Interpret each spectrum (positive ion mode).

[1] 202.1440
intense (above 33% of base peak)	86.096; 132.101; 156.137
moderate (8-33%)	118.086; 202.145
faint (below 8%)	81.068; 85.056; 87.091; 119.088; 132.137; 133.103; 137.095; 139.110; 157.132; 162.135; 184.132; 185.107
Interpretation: Ion C10H20NO3+, likely [M+H]+ of C10H19NO3; structure open. Likely class: Carboxylic acids and derivatives. (p = 0.81). RT 2.8 min.
Peak formulas, by exact mass: 86.096: C5H12N+ | 118.086: C5H12NO2+ loss of C5H8O | 132.101: C6H14NO2+ loss of C4H6O | 156.137: C9H18NO+ loss of CH2O2 | 202.145: C10H20NO3+ (precursor)
Structure candidates for C10H19NO3 [M+H]+, most likely first: 3-methyl-2-(2-methylpropanoylamino)pentanoic acid, CCC(C)C(NC(=O)C(C)C)C(=O)O: 0.06 | C4:0 N-Acyl Leucine, CCCC(=O)NC(CC(C)C)C(=O)O: 0.04 | none of these: 0.90

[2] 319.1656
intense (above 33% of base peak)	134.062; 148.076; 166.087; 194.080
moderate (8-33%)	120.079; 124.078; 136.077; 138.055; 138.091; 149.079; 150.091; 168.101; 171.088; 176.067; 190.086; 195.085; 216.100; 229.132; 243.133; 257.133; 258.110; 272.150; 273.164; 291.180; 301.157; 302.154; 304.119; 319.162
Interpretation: Best ion formula, uncertain: C17H23N2O4+. A better scan would help confirm this. RT 2.8 min.

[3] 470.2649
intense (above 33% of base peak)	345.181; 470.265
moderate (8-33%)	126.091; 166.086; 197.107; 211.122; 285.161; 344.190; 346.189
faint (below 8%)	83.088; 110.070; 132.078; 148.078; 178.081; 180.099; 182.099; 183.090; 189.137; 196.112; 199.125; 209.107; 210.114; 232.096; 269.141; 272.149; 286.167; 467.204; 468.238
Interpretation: Tentative formulas, best first: C26H36N3O5+ (84% of fragment height). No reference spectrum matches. RT 2.8 min.

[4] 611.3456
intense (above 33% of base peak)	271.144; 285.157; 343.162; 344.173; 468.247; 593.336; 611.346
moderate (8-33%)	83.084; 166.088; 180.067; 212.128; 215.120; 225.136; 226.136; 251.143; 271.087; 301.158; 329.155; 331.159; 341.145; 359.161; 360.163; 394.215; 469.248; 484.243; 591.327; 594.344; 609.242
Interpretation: Ion C33H47N4O7+, likely [M+H]+ of C33H46N4O7; structure open. A better scan would help confirm this. (p = 0.86). RT 2.8 min.
Peak formulas, by exact mass: 180.067: C12H8N2+• | 212.128: C11H18NO3+ | 225.136: C12H19NO3+• | 226.136: C16H18O+• | 251.143: C18H19O+ | 271.087: C18H11N2O+ | 271.144: C16H19N2O2+ | 301.158: C22H21O+ | 329.155: C23H21O2+ | 331.159: C13H23N4O6+ | 341.145: C14H21N4O6+ | 343.162: C14H23N4O6+ | 360.163: C14H24N4O7+• | 394.215: C25H30O4+• | 468.247: C26H34N3O5+ | 484.243: C26H34N3O6+ | 593.336: C33H45N4O6+ loss of H2O | 594.344: C33H46N4O6+• | 611.346: C33H47N4O7+ (precursor)
Structure candidates for C33H46N4O7 [M+H]+, most likely first: CCC1C(C=C2NC(Cc3[nH]c(CC4NC(=O)C(C(C)O)=C4C)c(C)c3CCC(=O)O)=C(CCC(=O)O)C2C)NC(=O)C1C: 0.06 | CC=C1C(O)NC(Cc2[nH]c(C=c3[nH]c(=C(O)C4NC(=O)C(C)C4CC)c(C)c3CCC(=O)O)c(CCC(=O)O)c2C)C1C: 0.04 | none of these: 0.90

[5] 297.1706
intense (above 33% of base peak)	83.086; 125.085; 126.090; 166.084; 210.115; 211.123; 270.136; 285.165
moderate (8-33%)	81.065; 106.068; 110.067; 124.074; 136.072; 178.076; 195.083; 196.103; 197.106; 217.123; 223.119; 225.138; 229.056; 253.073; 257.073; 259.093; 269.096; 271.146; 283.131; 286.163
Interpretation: Best ion formula, uncertain: C17H21N4O+. Some main peaks are unassigned, so the spectrum may be mixed. RT 2.8 min.

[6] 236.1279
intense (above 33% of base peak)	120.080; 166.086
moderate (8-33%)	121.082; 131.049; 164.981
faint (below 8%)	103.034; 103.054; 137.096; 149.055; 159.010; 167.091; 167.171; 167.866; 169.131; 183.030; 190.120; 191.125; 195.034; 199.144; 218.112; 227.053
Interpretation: [M+H]+ of C13H17NO3: Phe-C4:0, CCCC(=O)NC(Cc1ccccc1)C(=O)O, or an isomer much like it. A better scan would help confirm this. (p = 0.92). RT 2.9 min.
Peak formulas, by exact mass: 103.054: C8H7+ | 120.080: C8H10N+ | 131.049: C9H7O+ | 137.096: C9H13O+ loss of C4H5NO2 | 166.086: C9H12NO2+ loss of C4H6O
Structure candidates for C13H17NO3 [M+H]+, most likely first: Phe-C4:0, CCCC(=O)NC(Cc1ccccc1)C(=O)O: 0.20 | 2-(2-methylpropanoylamino)-3-phenylpropanoic acid, CC(C)C(=O)NC(Cc1ccccc1)C(=O)O: 0.07 | none of these: 0.73

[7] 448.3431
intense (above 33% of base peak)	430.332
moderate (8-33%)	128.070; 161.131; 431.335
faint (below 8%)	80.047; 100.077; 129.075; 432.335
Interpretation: Composition C27H46NO4+; not identified further. A better scan would help confirm this. (p = 0.93). RT 2.9 min.
Peak formulas, by exact mass: 128.070: C6H10NO2+ | 430.332: C27H44NO3+ loss of H2O

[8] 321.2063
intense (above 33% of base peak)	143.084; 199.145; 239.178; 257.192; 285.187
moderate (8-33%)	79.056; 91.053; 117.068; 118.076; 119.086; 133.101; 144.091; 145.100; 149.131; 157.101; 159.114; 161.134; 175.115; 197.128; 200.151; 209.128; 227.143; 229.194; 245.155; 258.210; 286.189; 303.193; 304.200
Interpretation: Composition C19H29O4+; not identified further. A better scan would help confirm this. RT 3.0 min.

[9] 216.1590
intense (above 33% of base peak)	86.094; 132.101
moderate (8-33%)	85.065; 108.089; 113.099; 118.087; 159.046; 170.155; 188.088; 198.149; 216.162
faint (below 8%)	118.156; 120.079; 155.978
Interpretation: Ion C11H22NO3+, likely [M+H]+ of C11H21NO3; structure open. A better scan would help confirm this. (p = 0.93). RT 3.0 min.
Peak formulas, by exact mass: 85.065: C5H9O+ | 118.087: C5H12NO2+ loss of C6H10O | 132.101: C6H14NO2+ loss of C5H8O | 170.155: C10H20NO+ loss of CH2O2 | 198.149: C11H20NO2+ loss of H2O

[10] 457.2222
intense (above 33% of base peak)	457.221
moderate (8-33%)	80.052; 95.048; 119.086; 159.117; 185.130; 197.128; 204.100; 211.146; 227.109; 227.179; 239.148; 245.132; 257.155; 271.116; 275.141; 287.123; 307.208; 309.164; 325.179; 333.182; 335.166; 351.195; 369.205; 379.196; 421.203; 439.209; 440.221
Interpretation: Precursor loses H2O to 439.209, C5H8O4 to 325.179. Fragments with one fitting formula: 159.117 C12H15+, 119.086 C9H11+. Formula: undetermined. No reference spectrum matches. RT 3.0 min.

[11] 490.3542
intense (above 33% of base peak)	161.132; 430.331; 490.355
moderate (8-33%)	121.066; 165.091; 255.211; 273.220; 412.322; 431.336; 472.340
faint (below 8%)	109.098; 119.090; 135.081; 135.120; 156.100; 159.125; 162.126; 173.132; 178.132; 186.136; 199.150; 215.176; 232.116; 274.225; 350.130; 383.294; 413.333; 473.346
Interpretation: Ion C29H48NO5+, likely [M+H]+ of C29H47NO5; structure open. A better scan would help confirm this. (p = 0.86). RT 3.1 min.
Peak formulas, by exact mass: 135.081: C9H11O+ | 161.132: C12H17+ | 165.091: C10H13O2+ | 173.132: C13H17+ | 255.211: C19H27+ | 273.220: C19H29O+ | 383.294: C26H39O2+ | 412.322: C27H42NO2+ loss of C2H6O3 | 430.331: C27H44NO3+ loss of C2H4O2 | 472.340: C29H46NO4+ loss of H2O | 490.355: C29H48NO5+ (precursor)

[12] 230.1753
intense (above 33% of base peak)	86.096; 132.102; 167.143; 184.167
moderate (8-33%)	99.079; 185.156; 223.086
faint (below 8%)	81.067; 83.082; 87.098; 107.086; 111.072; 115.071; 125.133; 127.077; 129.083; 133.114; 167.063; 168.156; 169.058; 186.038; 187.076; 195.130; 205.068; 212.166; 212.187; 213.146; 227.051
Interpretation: Ion C12H24NO3+, likely [M+H]+ of C12H23NO3; structure open. A better scan would help confirm this. (p = 0.75). RT 3.2 min.
Peak formulas, by exact mass: 86.096: C5H12N+ | 99.079: C6H11O+ | 132.102: C6H14NO2+ loss of C6H10O | 167.143: C11H19O+ loss of CH5NO2

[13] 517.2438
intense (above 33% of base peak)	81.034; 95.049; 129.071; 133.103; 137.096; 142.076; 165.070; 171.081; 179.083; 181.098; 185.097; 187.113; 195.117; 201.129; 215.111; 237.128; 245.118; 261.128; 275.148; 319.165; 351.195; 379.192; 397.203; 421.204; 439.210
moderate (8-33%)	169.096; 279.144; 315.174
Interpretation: Best ion formula, uncertain: C28H37O9+. (p = 0.80). RT 3.2 min.
Peak formulas, by exact mass: 81.034: C5H5O+ | 95.049: C6H7O+ | 129.071: C10H9+ | 137.096: C9H13O+ | 165.070: C13H9+ | 171.081: C12H11O+ | 185.097: C13H13O+ | 187.113: C13H15O+ | 195.117: C15H15+ | 237.128: C17H17O+ | 245.118: C15H17O3+ | 261.128: C19H17O+ | 275.148: C13H23O6+ | 279.144: C12H23O7+ | 351.195: C23H27O3+ | 379.192: C24H27O4+ | 439.210: C26H31O6+ loss of C2H6O3
Structure candidates for C28H36O9 [M+H]+, most likely first: CC(=O)OC1CC(O)C23COC(O)C1(C)C2CC(O)C1(C)C2C(=O)CC(c4ccoc4)C2(C)CC(=O)C13: 0.21 | CC(=O)OC1CC(=O)OC(C)(C)C2CC(O)C3(C)C(CCC4(C)C(c5ccoc5)OC(=O)C5OC543)C12C: 0.08 | none of these: 0.71

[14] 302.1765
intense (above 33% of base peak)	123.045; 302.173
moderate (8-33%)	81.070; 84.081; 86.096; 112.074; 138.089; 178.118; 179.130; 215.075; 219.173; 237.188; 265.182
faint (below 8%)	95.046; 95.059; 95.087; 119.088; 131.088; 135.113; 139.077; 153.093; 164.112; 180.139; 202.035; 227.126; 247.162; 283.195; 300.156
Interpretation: Best ion formula, uncertain: C18H24NO3+. A better scan would help confirm this. RT 3.2 min.

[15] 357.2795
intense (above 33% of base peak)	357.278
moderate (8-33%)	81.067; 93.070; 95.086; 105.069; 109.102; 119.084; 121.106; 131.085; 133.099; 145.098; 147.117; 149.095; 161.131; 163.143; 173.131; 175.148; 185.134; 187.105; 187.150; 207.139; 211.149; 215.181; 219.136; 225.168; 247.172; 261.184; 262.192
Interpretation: Composition C24H37O2+; not identified further. RT 3.3 min.
